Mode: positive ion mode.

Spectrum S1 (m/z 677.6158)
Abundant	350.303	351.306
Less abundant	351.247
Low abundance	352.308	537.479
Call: Tentatively NAE 18:0, CCCCCCCCCCCCCCCCCC(=O)NCCO or a related isomer (C20H41NO2, [2M+Na]+). This ion alone may not settle the call. RT 8.2 min.
Peaks: 350.303 C20H41NNaO2+

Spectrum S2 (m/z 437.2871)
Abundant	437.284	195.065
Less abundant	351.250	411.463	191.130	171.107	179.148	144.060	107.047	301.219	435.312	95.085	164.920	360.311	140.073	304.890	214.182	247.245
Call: Low-mass fragments fit 95.085 C7H11+. RT 8.5 min.

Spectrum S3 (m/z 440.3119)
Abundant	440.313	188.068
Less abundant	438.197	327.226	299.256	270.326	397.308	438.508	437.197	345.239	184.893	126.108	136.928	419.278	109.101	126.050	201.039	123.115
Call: Ion formula probably C26H43NNaO3+. This ion alone may not settle the call. RT 8.5 min.

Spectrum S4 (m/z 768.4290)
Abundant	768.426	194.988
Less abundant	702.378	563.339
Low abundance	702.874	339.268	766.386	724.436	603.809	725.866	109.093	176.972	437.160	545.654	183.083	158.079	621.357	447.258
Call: Neutral losses: CO2 to 724.436. RT 9.1 min.

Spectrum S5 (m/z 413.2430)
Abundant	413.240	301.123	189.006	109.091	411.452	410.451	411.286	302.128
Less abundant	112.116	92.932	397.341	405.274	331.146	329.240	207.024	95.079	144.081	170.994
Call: Low-mass fragments fit 144.081 C10H10N+. RT 9.2 min.

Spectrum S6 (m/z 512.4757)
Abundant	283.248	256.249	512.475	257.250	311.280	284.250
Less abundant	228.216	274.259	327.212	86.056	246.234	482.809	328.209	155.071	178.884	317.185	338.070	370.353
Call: Low-mass fragments fit 155.071 C8H11O3+. RT 9.2 min.

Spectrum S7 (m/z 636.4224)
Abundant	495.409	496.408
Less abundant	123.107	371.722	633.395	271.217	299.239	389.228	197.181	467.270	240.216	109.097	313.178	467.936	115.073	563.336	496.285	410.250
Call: Ion formula probably C32H63NO9P+. RT 9.3 min.

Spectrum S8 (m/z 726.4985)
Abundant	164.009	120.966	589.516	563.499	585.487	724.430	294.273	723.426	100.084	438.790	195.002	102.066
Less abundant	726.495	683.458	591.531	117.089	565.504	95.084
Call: Low-mass fragments fit 102.066 C3H8N3O+. RT 9.3 min.

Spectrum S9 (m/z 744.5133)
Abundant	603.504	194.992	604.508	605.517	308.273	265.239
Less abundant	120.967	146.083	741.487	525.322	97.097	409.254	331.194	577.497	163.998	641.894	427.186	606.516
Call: Ion formula probably C40H75NO9P+. A better scan would help confirm this. RT 9.4 min.
Peaks: 606.516 C38H71O3P+• | 525.322 C28H48NO6P+• | 409.254 C30H33O+ | 331.194 C23H25NO+•

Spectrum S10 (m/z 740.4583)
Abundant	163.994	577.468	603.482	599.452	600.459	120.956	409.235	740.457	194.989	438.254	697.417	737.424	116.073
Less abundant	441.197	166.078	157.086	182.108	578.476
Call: Low-mass fragments fit 157.086 C8H13O3+. RT 9.6 min.

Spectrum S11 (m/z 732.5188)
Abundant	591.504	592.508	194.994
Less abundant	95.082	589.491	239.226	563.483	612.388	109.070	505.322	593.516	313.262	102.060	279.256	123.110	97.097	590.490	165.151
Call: C39H75NO9P+; most likely C39H74NO9P as [M+H]+. No structure assigned. RT 9.6 min.

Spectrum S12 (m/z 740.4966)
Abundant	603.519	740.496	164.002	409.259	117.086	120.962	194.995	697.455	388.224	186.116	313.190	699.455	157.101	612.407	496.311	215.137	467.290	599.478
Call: Neutral losses: C2H8NO4P to 599.478. Low-mass fragments fit 157.101 C12H13+. RT 9.8 min.

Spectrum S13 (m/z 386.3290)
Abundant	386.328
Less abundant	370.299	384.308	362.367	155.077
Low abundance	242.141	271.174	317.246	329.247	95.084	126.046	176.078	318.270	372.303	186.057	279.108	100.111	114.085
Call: Ion formula probably C22H44NO4+. A better scan would help confirm this. RT 10.3 min.

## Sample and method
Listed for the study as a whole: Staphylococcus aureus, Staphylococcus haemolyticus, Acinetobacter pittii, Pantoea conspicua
MS platform: maXis
Preparation in this study: 50% MeOH extraction of bacterial isolates; C18 reversed-phase UHPLC, Bruker maXis Impact QTOF, positive mode LC-MS/MS, 5 uL injection.
Material: bacterial isolate extract
Extract: 50% methanol
Method: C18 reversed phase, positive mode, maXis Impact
Project: Metabolome vs Metagenome Project
Tags: Bacteria, ISS
